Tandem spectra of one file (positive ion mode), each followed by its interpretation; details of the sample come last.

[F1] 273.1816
273.1819 100 C13H25N2O4+ (precursor)
255.1521 5
240.1259 3
230.1388 8 C11H20NO4+ (C2H5N lost)
226.1099 2
212.1282 24 C11H18NO3+ (C2H7NO lost)
194.1175 2 C11H16NO2+ (C2H9NO2 lost)
186.1123 2 C9H16NO3+ (C4H9NO lost)
180.1017 1 C10H14NO2+ (C3H11NO2 lost)
175.1196 1
174.0758 2 C7H12NO4+ (C6H13N lost)
168.1019 3 C9H14NO2+
162.0910 1 C10H12NO+
154.0864 2 C8H12NO2+
152.1069 1 C9H14NO+
147.1130 1 C6H15N2O2+
136.0759 1 C8H10NO+
130.0863 2 C6H12NO2+
129.1023 10 C6H13N2O+
126.0912 1 C7H12NO+
120.0808 4 C8H10N+
116.0707 2 C5H10NO2+
114.0550 4 C5H8NO2+
110.0714 3
98.0601 1 C5H8NO+
86.0966 19 C5H12N+
84.0809 13 C5H10N+
84.0446 3 C4H6NO+
Result: Tentative composition C13H25N2O4+. tR 0.7 min.

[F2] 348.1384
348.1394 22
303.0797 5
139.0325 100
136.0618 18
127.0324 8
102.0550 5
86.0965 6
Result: Small ions: 136.0618 C5H6N5+, 86.0965 C5H12N+. Tentative formulas, best first: C17H22N3O3S+ (score 0.11, explains 88%). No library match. tR 0.7 min.

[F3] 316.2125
316.2162 46
123.1168 23 C9H15+
116.0706 4 C5H10NO2+
115.0390 4 C5H7O3+
112.9998 10
102.0914 100 C5H12NO+
86.0965 9 C5H12N+
84.0809 10 C5H10N+
81.0701 7 C6H9+
Result: Ion C16H30NO5+, likely [M+H]+ of C16H29NO5; structure open. tR 0.7 min.
Ranked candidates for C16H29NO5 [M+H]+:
  COC(=O)CCC(=O)OCCN1C(C)(C)CC(O)CC1(C)C (0.06)
  CC1(C)CC(OC(=O)CCCC(=O)O)CC(C)(C)N1CCO (in silico) (0.03)
  COC(=O)CCC(=O)OC1CC(C)(C)N(CCO)C(C)(C)C1 (in silico) (0.03)
  other (0.88)

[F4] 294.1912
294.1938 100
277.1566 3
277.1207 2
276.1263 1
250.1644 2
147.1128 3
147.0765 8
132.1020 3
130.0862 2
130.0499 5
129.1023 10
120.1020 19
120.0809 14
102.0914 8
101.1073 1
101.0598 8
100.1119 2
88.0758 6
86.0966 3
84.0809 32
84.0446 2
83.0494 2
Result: Tentative formulas, best first: C13H28NO6+ (score 0.52, explains 74%). Under C13H28NO6+: fragments: 250.1644 C11H24NO5+, 101.0598 C5H9O2+, 83.0494 C5H7O+. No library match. tR 1.3 min.

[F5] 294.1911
294.1929 100 C13H28NO6+ (precursor)
277.2362 2
277.1187 2
276.1615 2
276.1272 4
276.0891 2
258.1132 2
250.1649 3 C11H24NO5+ (C2H4O lost)
234.1491 6
190.0713 1
143.0703 2 C7H11O3+
140.1069 2
136.0758 2
136.0622 2
132.1021 5
129.1023 6
120.1020 24
120.0810 10
114.0915 1
102.0914 11
101.0597 16 C5H9O2+
100.0757 2
97.0651 4 C6H9O+
88.0758 8
87.0442 5 C4H7O2+
86.0965 8
84.0809 9
84.0445 2
Result: Tentative composition C13H28NO6+. The call may need more than this one scan. tR 1.7 min.

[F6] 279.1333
279.1353 49 C14H19N2O4+ (precursor)
261.1237 7 C14H17N2O3+ (H2O lost)
233.1326 6
215.1393 22
169.1336 8
147.0917 100 C9H11N2+
141.1022 9 C7H13N2O+
116.0706 4 C5H10NO2+
86.0965 5 C5H12N+
Result: Ion C14H19N2O4+, likely [M+H]+ of C14H18N2O4; structure open. tR 1.8 min.

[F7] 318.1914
318.1917 100 C15H28NO6+ (precursor)
301.0914 5
300.1367 4
283.1178 5
283.0819 7
265.1074 5
259.1180 8 C12H19O6+ (C3H9N lost)
255.0860 4
241.1068 4 C12H17O5+ (C3H11NO lost)
237.0757 5
219.1009 4 C13H15O3+ (C2H13NO3 lost)
201.1238 6
179.1181 8
173.1293 5
165.0912 5 C10H13O2+
157.0862 24 C8H13O3+
144.1022 6 C7H14NO2+
139.0755 16 C8H11O2+
129.1022 5
120.0809 6 C8H10N+
116.0706 4 C5H10NO2+
115.0755 57 C6H11O2+
97.0649 47 C6H9O+
93.0701 4 C7H9+
86.0965 18 C5H12N+
85.0286 23 C4H5O2+
84.0809 10 C5H10N+
79.0543 5 C6H7+
Result: A weak lead: CAR 8:1;O2, C15H27NO6, [M+H]+. tR 2.0 min.

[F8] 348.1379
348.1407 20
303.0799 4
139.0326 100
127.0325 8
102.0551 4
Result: Tentative formulas, best first: C17H22N3O3S+ (score 0.79, explains 80%). The first would be C17H21N3O3S as [M+H]+. Under C17H22N3O3S+: main product ions: 303.0799 C15H15N2O3S+, 139.0326 C6H7N2S+, 127.0325 C5H7N2S+, 102.0551 C4H8NO2+. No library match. tR 2.1 min.

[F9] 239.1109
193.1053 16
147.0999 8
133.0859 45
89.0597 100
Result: Composition C12H16NO4+; not identified further. The selected precursor is its M+1 isotope peak. tR 2.2 min.

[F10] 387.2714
387.2715 100 C17H35N6O4+ (precursor)
370.2448 11 C17H32N5O4+ (NH3 lost)
370.1147 5
352.1054 5
334.0964 3
288.2038 4 C12H26N5O3+ (C5H9NO lost)
274.1877 19 C11H24N5O3+
257.1609 11 C11H21N4O3+
256.1770 6 C11H22N5O2+
228.1828 5 C10H22N5O+
225.1717 6 C11H21N4O+
211.1558 23 C10H19N4O+
203.1032 3
201.1238 3 C9H17N2O3+
197.1287 4 C10H17N2O2+
196.1446 3 C10H18N3O+
183.1494 4 C10H19N2O+
175.1200 4
169.1336 11 C9H17N2O+
157.1088 10 C6H13N4O+
140.0817 6 C6H10N3O+
129.1023 10 C6H13N2O+
116.0707 5 C5H10NO2+
115.0867 4 C5H11N2O+
112.0870 12 C5H10N3+
86.0966 19 C5H12N+
84.0809 14 C5H10N+
84.0445 5 C4H6NO+
Result: [M+H]+ of C17H34N6O4; a weak lead is isoleucylvalylarginine, CCC(C)C(N)C(=O)NC(C(=O)NC(CCCN=C(N)N)C(=O)O)C(C)C or something close to it. Likely class: Polypeptides. tR 2.4 min.

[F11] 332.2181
227.1756 14 C12H23N2O2+
219.1346 4 C9H19N2O4+
199.1806 47 C11H23N2O+
86.0966 100 C5H12N+
Result: Ion C15H30N3O5+, likely [M+H]+ of C15H29N3O5; structure open. Likely class: Polypeptides. tR 2.5 min.
Ranked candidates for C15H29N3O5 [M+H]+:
  Ile-Ile-Ser, CCC(C)C(N)C(=O)NC(C(=O)NC(CO)C(=O)O)C(C)CC (0.09)
  Ile-Leu-Ser, CCC(C)C(N)C(=O)NC(CC(C)C)C(=O)NC(CO)C(=O)O (0.08)
  Leu-Ile-Ser, CCC(C)C(NC(=O)C(N)CC(C)C)C(=O)NC(CO)C(=O)O (0.07)
  Leu-Leu-Ser, CC(C)CC(N)C(=O)NC(CC(C)C)C(=O)NC(CO)C(=O)O (0.05)
  other (0.71)

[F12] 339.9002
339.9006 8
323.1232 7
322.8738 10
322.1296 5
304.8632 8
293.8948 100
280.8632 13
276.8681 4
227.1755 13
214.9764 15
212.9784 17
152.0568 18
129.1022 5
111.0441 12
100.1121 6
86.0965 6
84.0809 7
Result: Reads as inorganic or metal-containing ion. tR 2.8 min.

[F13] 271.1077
271.1075 100 C15H15N2O3+ (precursor)
254.1043 8 C15H14N2O2+•
226.1097 4
176.0706 34 C10H10NO2+ (C5H5NO lost)
158.0601 43 C10H8NO+
146.0600 22 C9H8NO+
133.0648 10 C9H9O+
132.0808 23 C9H10N+
132.0444 7 C8H6NO+
130.0652 71 C9H8N+
128.0494 4 C9H6N+
117.0573 16 C8H7N+•
115.0542 11 C9H7+
112.9998 79
109.0523 51 C6H7NO+•
105.0699 5 C8H9+
Result: Tentative composition C15H15N2O3+. tR 2.9 min.

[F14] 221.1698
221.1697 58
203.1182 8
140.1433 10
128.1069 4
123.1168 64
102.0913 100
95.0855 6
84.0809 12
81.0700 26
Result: Small ions: 102.0913 C5H12NO+. No confident formula. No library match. tR 2.9 min.

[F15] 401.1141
366.1232 6
303.1376 100 C13H23N2O4S+ (H3PO4 lost)
288.2033 5
261.1272 6 C11H21N2O3S+
225.1713 8
201.1270 5
201.1129 11 C10H17O4+
201.0702 7
184.0968 10 C9H14NO3+
183.1026 5 C10H15O3+
175.0536 7 C6H11N2O2S+
159.0587 20 C6H11N2OS+
147.0654 6 C6H11O4+
142.0865 8 C7H12NO2+
129.1023 11 C6H13N2O+
129.0548 12 C6H9O3+
116.0705 5 C5H10NO2+
111.0442 12 C6H7O2+
103.0215 4 C4H7OS+
101.0610 6
99.0566 8
88.0229 4
86.0977 21
84.0821 12
Result: [M+H]+ of C13H25N2O8PS; a weak lead is S-acetylphosphopantotheine, CC(=O)SCCNC(=O)CCNC(=O)C(O)C(C)(C)COP(=O)(O)O or something close to it. tR 2.9 min.
Ranked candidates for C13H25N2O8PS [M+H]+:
  S-acetylphosphopantotheine, CC(=O)SCCNC(=O)CCNC(=O)C(O)C(C)(C)COP(=O)(O)O (0.43)
  other (0.57)

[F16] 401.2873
401.2869 100 C18H37N6O4+ (precursor)
384.2608 10 C18H34N5O4+ (NH3 lost)
366.1235 4
288.2032 21 C12H26N5O3+
271.1767 11 C12H23N4O3+
270.1927 7 C12H24N5O2+
253.1662 3 C12H21N4O2+
242.1978 7 C11H24N5O+
229.1547 5 C11H21N2O3+
225.1712 31 C11H21N4O+
215.1393 3 C10H19N2O3+
210.1600 4 C11H20N3O+
201.1102 8 C6H13N6O2+
183.1493 13 C10H19N2O+
183.1011 3 C10H15O3+
175.1196 5 C6H15N4O2+
157.1087 14 C6H13N4O+
147.0654 4 C6H11O4+
140.0818 7 C6H10N3O+
129.1023 6 C6H13N2O+
129.0547 6 C6H9O3+
116.0706 4 C5H10NO2+
115.0865 4 C5H11N2O+
112.0870 12 C5H10N3+
111.0441 7 C6H7O2+
101.0599 3 C5H9O2+
86.0966 23 C5H12N+
84.0809 9 C5H10N+
Result: Likely isoleucylleucylarginine, CCC(C)C(N)C(=O)NC(CC(C)C)C(=O)NC(CCCN=C(N)N)C(=O)O or a close isomer (C18H36N6O4, [M+H]+). tR 3.1 min.

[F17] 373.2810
373.2815 28 C18H37N4O4+ (precursor)
260.1970 4 C12H26N3O3+
245.1861 4 C12H25N2O3+
242.1864 10 C12H24N3O2+
199.1806 6 C11H23N2O+
197.1649 10 C11H21N2O+
147.0763 9 C5H11N2O3+
133.0860 5
129.1023 100 C6H13N2O+
103.0390 7 C4H7O3+
101.1075 5 C5H13N2+
89.0598 6
86.0965 44 C5H12N+
84.0809 69 C5H10N+
Result: [M+H]+ of C18H36N4O4; a weak lead is Lys-Ile-Leu, CCC(C)C(NC(=O)C(N)CCCCN)C(=O)NC(CC(C)C)C(=O)O or something close to it. Likely class: Polypeptides. tR 3.2 min.

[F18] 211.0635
211.0634 23 C10H12ClN2O+ (precursor)
194.0368 100 C10H9ClNO+ (NH3 lost)
166.0419 9 C9H9ClN+ (CH3NO lost)
151.0757 4
120.0809 9 C8H10N+ (C2H2ClNO lost)
99.0428 8
95.0843 5
95.0479 4
Result: Ion C10H12ClN2O+, likely [M+H]+ of C10H11ClN2O; structure open. tR 3.4 min.

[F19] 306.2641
306.2639 100 C16H36NO4+ (precursor)
288.1598 2
288.1295 2
274.1464 3
271.1172 2
271.0814 1
253.1074 3
235.1301 2
207.1016 1
202.1073 3
193.0858 2
188.0919 2
170.0812 3
158.0813 5
141.0548 1
129.1023 1
120.0809 2 C8H10N+
109.1012 1 C8H13+
107.0854 1 C8H11+
101.0598 2 C5H9O2+
96.0807 2 C6H10N+
95.0856 10 C7H11+
93.0699 2 C7H9+
86.0966 3 C5H12N+
85.0649 2 C5H9O+
84.0810 2 C5H10N+
81.0701 9 C6H9+
79.0544 1 C6H7+
Result: Tentative composition C16H36NO4+. The call may need more than this one scan. tR 3.5 min.
Ranked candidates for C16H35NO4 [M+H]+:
  2-hydroxy-N,N-bis(2-hydroxyethyl)dodecan-1-amine oxide, CCCCCCCCCCC(O)C[N+]([O-])(CCO)CCO (0.10)
  [O-][N+](CCO)(CCO)CCCCCCCCCCCCO (in silico) (0.08)
  other (0.82)

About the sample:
Source given for the study: environmental samples
Mass spectrometer: Q Exactive
Study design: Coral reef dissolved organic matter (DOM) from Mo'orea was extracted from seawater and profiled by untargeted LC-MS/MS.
This injection: method: Q Exactive LC-MS/MS, PPL extract; setting: coral reef, Mo'orea; material: seawater DOM (PPL extract)
Study: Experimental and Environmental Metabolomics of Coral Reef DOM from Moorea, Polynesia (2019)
